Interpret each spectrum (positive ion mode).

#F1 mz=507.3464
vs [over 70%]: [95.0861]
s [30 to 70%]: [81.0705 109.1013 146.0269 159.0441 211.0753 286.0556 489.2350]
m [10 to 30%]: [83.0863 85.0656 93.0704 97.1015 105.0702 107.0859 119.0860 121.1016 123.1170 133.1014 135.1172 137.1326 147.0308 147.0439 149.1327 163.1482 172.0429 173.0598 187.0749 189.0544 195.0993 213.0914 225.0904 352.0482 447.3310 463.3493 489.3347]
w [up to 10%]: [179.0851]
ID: By mass alone: 163.1482 C12H19+, 149.1327 C11H17+, 137.1326 C10H17+, 135.1172 C10H15+, 133.1014 C10H13+, 123.1170 C9H15+, 121.1016 C9H13+, 119.0860 C9H11+, 109.1013 C8H13+, 107.0859 C8H11+, 105.0702 C8H9+, 97.1015 C7H13+, 95.0861 C7H11+, 93.0704 C7H9+. Observed at 14.1 min.

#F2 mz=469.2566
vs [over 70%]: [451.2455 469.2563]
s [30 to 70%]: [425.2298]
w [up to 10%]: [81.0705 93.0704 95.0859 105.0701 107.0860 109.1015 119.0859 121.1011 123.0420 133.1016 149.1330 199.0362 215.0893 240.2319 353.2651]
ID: Ion formula probably C26H38NaO6+. Another ion of the same compound would help confirm this. Observed at 14.1 min.
Peaks:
425.2298: C24H34NaO5+ (loss of C2H4O)
451.2455: C26H36NaO5+ (loss of H2O)
469.2563: C26H38NaO6+ precursor

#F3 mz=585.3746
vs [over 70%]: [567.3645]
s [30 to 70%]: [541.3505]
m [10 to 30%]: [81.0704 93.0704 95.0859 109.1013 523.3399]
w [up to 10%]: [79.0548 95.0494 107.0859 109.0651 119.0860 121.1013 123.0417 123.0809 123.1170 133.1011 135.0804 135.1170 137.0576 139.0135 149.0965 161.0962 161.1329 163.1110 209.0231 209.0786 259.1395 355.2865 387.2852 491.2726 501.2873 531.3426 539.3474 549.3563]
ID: Ranked ion formulas (unconfirmed): C30H53N2O9+ (85% of fragment height). The first would be C30H52N2O9 as [M+H]+. Under C30H53N2O9+: fragment formulas: 567.3645 C30H51N2O8+, 541.3505 C28H49N2O8+, 523.3399 C28H47N2O7+, 161.0962 C11H13O+, 149.0965 C10H13O+, 139.0135 C5H3N2O3+, 135.1170 C10H15+, 135.0804 C9H11O+, 133.1011 C10H13+, 123.1170 C9H15+, 123.0809 C8H11O+, 121.1013 C9H13+, 119.0860 C9H11+, 109.1013 C8H13+, 109.0651 C7H9O+, 107.0859 C8H11+, 95.0859 C7H11+, 93.0704 C7H9+, 81.0704 C6H9+, 79.0548 C6H7+. Precursor loses H2O to 567.3645. Observed at 14.1 min.

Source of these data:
Sample origin: Streptomyces scabies
Acquired on: Q Exactive
Study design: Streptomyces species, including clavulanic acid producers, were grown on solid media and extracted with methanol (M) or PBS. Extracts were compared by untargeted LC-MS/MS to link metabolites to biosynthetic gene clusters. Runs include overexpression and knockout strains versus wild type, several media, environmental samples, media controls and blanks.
Sample: genotype: wild type; extract: methanol; medium: MYM
Project: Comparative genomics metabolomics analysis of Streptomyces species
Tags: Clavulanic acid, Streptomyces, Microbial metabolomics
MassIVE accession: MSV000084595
